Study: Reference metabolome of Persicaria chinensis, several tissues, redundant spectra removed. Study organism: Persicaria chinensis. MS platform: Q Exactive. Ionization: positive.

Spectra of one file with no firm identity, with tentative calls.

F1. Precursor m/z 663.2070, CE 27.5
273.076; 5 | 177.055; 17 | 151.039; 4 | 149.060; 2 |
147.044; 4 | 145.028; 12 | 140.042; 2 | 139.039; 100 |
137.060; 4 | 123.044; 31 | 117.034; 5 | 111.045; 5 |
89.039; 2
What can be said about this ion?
Tentative formulas, best first: C35H35O13+ (89% of fragment height). The first would be C35H34O13 as [M+H]+. If C35H35O13+: fragment formulas: 273.076 C15H13O5+, 177.055 C10H9O3+, 151.039 C8H7O3+, 145.028 C9H5O2+, 139.039 C7H7O3+, 137.060 C8H9O2+, 123.044 C7H7O2+, 117.034 C8H5O+, 111.045 C6H7O2+. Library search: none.

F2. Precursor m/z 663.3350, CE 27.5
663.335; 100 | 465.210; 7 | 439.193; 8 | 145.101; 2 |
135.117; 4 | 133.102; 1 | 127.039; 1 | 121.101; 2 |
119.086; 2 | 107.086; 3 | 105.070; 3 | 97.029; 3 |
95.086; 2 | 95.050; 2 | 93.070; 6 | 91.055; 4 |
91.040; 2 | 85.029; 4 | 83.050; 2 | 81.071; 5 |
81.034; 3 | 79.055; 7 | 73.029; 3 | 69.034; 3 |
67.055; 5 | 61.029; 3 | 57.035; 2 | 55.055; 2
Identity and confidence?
Likely formula C33H52O12 ([M+Na]+, ion C33H52NaO12+).
Assigned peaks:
55.055 C4H7+
57.035 C3H5O+
61.029 C2H5O2+
67.055 C5H7+
69.034 C4H5O+
73.029 C3H5O2+
79.055 C6H7+
81.034 C5H5O+
81.071 C6H9+
83.050 C5H7O+
85.029 C4H5O2+
91.040 C3H7O3+
91.055 C7H7+
93.070 C7H9+
95.050 C6H7O+
95.086 C7H11+
97.029 C5H5O2+
105.070 C8H9+
107.086 C8H11+
119.086 C9H11+
121.101 C9H13+
127.039 C6H7O3+
133.102 C10H13+
135.117 C10H15+
145.101 C11H13+
439.193 C20H32NaO9+
465.210 C22H34NaO9+
663.335 C33H52NaO12+ precursor

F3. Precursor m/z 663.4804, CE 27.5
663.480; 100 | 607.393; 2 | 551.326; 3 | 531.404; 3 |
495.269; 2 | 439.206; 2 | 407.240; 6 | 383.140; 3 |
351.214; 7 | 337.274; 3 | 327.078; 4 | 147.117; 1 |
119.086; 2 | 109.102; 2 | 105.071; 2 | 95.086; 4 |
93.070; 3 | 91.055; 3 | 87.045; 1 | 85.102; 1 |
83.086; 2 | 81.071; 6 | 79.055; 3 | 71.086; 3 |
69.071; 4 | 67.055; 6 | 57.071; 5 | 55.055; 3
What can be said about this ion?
Fragments with one fitting formula: 147.117 C11H15+, 119.086 C9H11+, 105.071 C8H9+, 95.086 C7H11+, 93.070 C7H9+. No formula scored well. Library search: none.

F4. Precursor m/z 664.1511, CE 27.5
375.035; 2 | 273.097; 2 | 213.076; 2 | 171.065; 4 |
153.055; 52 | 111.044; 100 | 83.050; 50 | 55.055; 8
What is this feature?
Fragments with one fitting formula: 153.055 C8H9O3+, 111.044 C6H7O2+. No formula scored well. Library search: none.

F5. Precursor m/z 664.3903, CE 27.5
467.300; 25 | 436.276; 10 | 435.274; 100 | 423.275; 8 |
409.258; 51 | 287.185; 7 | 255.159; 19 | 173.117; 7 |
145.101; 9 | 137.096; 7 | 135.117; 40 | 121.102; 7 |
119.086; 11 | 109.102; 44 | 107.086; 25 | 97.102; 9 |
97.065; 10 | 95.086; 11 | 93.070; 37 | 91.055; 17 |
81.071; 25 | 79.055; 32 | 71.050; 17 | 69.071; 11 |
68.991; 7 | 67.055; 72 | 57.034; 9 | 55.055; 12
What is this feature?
Composition C32H58NO13+; not identified further.
Assigned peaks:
55.055 C4H7+
57.034 C3H5O+
67.055 C5H7+
69.071 C5H9+
71.050 C4H7O+
79.055 C6H7+
81.071 C6H9+
91.055 C7H7+
93.070 C7H9+
95.086 C7H11+
97.065 C6H9O+
97.102 C7H13+
107.086 C8H11+
109.102 C8H13+
119.086 C9H11+
121.102 C9H13+
135.117 C10H15+
137.096 C9H13O+
145.101 C11H13+
173.117 C9H17O3+
255.159 C14H23O4+
287.185 C15H27O5+
409.258 C23H37O6+
423.275 C24H39O6+
467.300 C26H43O7+

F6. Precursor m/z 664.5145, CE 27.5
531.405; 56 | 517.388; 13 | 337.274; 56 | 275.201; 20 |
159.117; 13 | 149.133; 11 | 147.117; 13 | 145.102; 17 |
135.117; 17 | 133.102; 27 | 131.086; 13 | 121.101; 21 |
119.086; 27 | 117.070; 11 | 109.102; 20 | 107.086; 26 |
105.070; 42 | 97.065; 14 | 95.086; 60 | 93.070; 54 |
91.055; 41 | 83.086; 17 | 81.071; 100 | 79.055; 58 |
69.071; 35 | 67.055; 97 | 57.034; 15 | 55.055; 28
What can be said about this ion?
Ion formula probably C39H70NO7+.
Assigned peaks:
55.055 C4H7+
57.034 C3H5O+
67.055 C5H7+
69.071 C5H9+
79.055 C6H7+
81.071 C6H9+
83.086 C6H11+
91.055 C7H7+
93.070 C7H9+
95.086 C7H11+
97.065 C6H9O+
105.070 C8H9+
107.086 C8H11+
109.102 C8H13+
117.070 C9H9+
119.086 C9H11+
121.101 C9H13+
131.086 C10H11+
133.102 C10H13+
135.117 C10H15+
145.102 C11H13+
147.117 C11H15+
149.133 C11H17+
159.117 C12H15+
275.201 C18H27O2+
337.274 C21H37O3+
517.388 C32H53O5+
531.405 C33H55O5+

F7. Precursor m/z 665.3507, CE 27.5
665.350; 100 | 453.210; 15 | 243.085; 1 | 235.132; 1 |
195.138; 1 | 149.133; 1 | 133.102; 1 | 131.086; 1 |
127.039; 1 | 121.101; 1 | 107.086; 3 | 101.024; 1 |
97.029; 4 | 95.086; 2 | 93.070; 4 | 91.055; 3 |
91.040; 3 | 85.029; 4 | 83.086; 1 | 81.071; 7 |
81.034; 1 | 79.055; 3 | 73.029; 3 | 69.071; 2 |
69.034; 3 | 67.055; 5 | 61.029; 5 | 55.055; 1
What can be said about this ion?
Likely formula C33H54O12 ([M+Na]+, ion C33H54NaO12+).
Assigned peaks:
55.055 C4H7+
61.029 C2H5O2+
67.055 C5H7+
69.034 C4H5O+
69.071 C5H9+
73.029 C3H5O2+
79.055 C6H7+
81.034 C5H5O+
81.071 C6H9+
83.086 C6H11+
85.029 C4H5O2+
91.040 C3H7O3+
91.055 C7H7+
93.070 C7H9+
95.086 C7H11+
97.029 C5H5O2+
101.024 C4H5O3+
107.086 C8H11+
121.101 C9H13+
127.039 C6H7O3+
131.086 C10H11+
133.102 C10H13+
149.133 C11H17+
195.138 C12H19O2+
243.085 C9H16NaO6+
453.210 C21H34NaO9+
665.350 C33H54NaO12+ precursor

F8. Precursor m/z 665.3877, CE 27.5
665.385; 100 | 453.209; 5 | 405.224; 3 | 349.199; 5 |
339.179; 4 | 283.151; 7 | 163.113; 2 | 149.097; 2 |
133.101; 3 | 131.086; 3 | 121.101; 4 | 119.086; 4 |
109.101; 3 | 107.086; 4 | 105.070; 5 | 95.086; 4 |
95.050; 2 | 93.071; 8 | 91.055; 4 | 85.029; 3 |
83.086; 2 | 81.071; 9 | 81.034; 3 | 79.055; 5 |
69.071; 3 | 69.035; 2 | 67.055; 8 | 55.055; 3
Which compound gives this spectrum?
Fragments with one fitting formula: 133.101 C10H13+, 131.086 C10H11+, 121.101 C9H13+, 119.086 C9H11+, 109.101 C8H13+, 107.086 C8H11+, 105.070 C8H9+, 95.086 C7H11+, 95.050 C6H7O+, 93.071 C7H9+, 91.055 C7H7+. Commonly read as 91.055 (benzyl or tropylium), though other structures fit. No formula scored well. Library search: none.

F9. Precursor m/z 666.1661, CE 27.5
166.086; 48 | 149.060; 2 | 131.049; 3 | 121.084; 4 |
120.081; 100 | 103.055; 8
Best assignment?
Fragments with one fitting formula: 120.081 C8H10N+, 103.055 C8H7+. Commonly read as 120.081 (phenylalanine immonium), though other structures fit. No formula scored well. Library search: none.

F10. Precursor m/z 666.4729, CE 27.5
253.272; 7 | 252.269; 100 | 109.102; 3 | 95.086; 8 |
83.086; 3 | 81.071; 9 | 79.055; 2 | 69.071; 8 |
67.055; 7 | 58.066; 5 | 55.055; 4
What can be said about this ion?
Fragments with one fitting formula: 95.086 C7H11+. Tentative formulas, best first: C41H64NO6+ (50% of fragment height). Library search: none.

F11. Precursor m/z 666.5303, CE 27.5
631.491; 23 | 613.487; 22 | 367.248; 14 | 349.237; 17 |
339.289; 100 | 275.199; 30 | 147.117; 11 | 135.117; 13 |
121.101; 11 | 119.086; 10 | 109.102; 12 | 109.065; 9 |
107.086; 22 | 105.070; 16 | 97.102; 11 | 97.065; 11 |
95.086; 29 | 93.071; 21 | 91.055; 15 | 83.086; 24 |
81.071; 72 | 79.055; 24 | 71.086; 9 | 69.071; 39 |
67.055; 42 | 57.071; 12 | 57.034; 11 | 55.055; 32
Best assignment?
Ion formula probably C39H72NO7+.
Assigned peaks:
55.055 C4H7+
57.034 C3H5O+
57.071 C4H9+
67.055 C5H7+
69.071 C5H9+
71.086 C5H11+
79.055 C6H7+
81.071 C6H9+
83.086 C6H11+
91.055 C7H7+
93.071 C7H9+
95.086 C7H11+
97.065 C6H9O+
97.102 C7H13+
105.070 C8H9+
107.086 C8H11+
109.065 C7H9O+
109.102 C8H13+
119.086 C9H11+
121.101 C9H13+
135.117 C10H15+
147.117 C11H15+
339.289 C21H39O3+
349.237 C21H33O4+
367.248 C21H35O5+

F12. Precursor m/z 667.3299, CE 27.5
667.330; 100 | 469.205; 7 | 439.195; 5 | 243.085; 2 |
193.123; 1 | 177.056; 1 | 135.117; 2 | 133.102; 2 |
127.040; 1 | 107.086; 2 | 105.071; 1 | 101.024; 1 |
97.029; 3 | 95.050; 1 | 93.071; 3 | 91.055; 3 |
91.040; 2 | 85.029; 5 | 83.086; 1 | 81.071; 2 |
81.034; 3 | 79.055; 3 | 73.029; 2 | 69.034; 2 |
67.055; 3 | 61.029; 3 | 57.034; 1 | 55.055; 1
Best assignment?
Likely formula C32H52O13 ([M+Na]+, ion C32H52NaO13+).
Assigned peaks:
55.055 C4H7+
57.034 C3H5O+
61.029 C2H5O2+
67.055 C5H7+
69.034 C4H5O+
73.029 C3H5O2+
79.055 C6H7+
81.034 C5H5O+
81.071 C6H9+
83.086 C6H11+
85.029 C4H5O2+
91.040 C3H7O3+
91.055 C7H7+
93.071 C7H9+
95.050 C6H7O+
97.029 C5H5O2+
101.024 C4H5O3+
105.071 C8H9+
107.086 C8H11+
127.040 C6H7O3+
133.102 C10H13+
135.117 C10H15+
177.056 C10H9O3+
193.123 C12H17O2+
243.085 C9H16NaO6+
439.195 C20H32NaO9+
469.205 C21H34NaO10+
667.330 C32H52NaO13+ precursor

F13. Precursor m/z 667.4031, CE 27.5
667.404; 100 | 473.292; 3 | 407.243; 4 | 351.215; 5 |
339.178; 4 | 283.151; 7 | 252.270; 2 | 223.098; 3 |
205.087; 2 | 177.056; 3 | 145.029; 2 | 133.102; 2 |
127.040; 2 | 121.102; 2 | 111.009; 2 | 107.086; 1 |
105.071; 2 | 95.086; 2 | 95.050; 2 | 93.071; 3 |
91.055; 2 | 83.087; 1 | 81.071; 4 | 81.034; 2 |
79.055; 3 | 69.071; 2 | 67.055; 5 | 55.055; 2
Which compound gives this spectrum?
Fragments with one fitting formula: 133.102 C10H13+, 127.040 C6H7O3+, 107.086 C8H11+. No formula scored well. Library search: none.

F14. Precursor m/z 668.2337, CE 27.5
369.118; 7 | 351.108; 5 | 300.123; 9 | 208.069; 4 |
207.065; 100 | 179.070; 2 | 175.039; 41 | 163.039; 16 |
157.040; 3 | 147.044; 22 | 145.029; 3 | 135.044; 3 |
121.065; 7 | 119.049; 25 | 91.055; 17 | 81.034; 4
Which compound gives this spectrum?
Ion formula probably C34H38NO13+.
Assigned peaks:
91.055 C7H7+
119.049 C8H7O+
121.065 C8H9O+
147.044 C9H7O2+
163.039 C9H7O3+
175.039 C10H7O3+
207.065 C11H11O4+
300.123 C17H18NO4+
351.108 C17H19O8+
369.118 C17H21O9+

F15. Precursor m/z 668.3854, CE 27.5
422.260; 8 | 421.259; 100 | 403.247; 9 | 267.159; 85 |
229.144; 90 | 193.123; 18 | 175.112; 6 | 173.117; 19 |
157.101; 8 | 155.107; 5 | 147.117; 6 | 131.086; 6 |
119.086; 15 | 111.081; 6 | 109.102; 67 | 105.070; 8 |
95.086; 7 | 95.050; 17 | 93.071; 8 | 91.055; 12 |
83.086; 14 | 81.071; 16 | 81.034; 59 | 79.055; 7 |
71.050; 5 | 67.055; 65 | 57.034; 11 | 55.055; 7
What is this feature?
Likely formula C31H54O14 ([M+NH4]+, ion C31H58NO14+).
Assigned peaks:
55.055 C4H7+
57.034 C3H5O+
67.055 C5H7+
71.050 C4H7O+
79.055 C6H7+
81.034 C5H5O+
81.071 C6H9+
83.086 C6H11+
91.055 C7H7+
93.071 C7H9+
95.050 C6H7O+
95.086 C7H11+
105.070 C8H9+
109.102 C8H13+
111.081 C7H11O+
119.086 C9H11+
131.086 C10H11+
147.117 C11H15+
155.107 C9H15O2+
157.101 C12H13+
173.117 C9H17O3+
175.112 C12H15O+
193.123 C12H17O2+
229.144 C12H21O4+
267.159 C15H23O4+

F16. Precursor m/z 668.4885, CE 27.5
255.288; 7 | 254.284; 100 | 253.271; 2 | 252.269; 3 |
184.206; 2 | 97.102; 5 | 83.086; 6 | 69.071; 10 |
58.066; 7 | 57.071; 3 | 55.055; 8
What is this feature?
Tentative formulas, best first: C41H66NO6+ (48% of fragment height). If C41H66NO6+: fragment formulas: 254.284 C17H36N+, 97.102 C7H13+, 83.086 C6H11+, 69.071 C5H9+, 58.066 C3H8N+, 55.055 C4H7+. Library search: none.

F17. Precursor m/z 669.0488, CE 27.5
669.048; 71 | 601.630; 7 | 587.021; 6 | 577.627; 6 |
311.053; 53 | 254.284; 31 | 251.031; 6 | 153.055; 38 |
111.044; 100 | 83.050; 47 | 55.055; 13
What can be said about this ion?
Fragments with one fitting formula: 153.055 C8H9O3+, 111.044 C6H7O2+. No formula scored well. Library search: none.

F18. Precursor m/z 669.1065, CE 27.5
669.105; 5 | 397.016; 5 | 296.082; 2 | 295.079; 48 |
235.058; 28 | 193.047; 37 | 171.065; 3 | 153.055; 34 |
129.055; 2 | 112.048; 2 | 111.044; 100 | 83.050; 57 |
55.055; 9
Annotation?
Fragments with one fitting formula: 153.055 C8H9O3+, 111.044 C6H7O2+. No formula scored well. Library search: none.

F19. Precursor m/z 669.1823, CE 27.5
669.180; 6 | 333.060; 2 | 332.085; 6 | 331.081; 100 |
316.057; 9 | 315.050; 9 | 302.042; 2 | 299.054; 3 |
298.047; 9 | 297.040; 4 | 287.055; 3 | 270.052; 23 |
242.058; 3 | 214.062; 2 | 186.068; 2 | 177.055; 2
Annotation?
Ion formula probably C33H33O15+.
Assigned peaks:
270.052 C15H10O5+•
315.050 C16H11O7+
331.081 C17H15O7+
669.180 C33H33O15+ precursor
